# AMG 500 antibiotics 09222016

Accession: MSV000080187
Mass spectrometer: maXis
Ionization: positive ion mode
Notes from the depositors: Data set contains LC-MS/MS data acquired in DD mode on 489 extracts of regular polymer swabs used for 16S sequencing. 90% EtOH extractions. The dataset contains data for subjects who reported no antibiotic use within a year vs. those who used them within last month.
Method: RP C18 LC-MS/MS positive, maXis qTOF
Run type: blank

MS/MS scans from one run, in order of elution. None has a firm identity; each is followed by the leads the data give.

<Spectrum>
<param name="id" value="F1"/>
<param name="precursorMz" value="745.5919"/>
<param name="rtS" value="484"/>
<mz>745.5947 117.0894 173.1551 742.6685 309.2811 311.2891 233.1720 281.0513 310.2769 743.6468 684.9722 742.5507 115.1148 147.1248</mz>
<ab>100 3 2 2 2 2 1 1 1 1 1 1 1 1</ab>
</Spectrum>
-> Unknown.

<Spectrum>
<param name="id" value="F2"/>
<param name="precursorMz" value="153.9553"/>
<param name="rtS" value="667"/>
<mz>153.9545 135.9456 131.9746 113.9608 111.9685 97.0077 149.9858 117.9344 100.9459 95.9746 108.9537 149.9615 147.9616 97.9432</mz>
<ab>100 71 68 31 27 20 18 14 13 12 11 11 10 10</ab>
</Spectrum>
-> Losses from the precursor: H2O to 135.9456, 2 H2O to 117.9344.

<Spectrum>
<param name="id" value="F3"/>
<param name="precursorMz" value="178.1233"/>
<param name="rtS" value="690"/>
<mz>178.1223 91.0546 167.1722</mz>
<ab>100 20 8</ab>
<label>"C11H16NO+ (precursor)" "C7H7+ (loss of C4H9NO)" ""</label>
</Spectrum>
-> Tentative composition C11H16NO+. A better scan would help confirm this. Confidence 0.73.
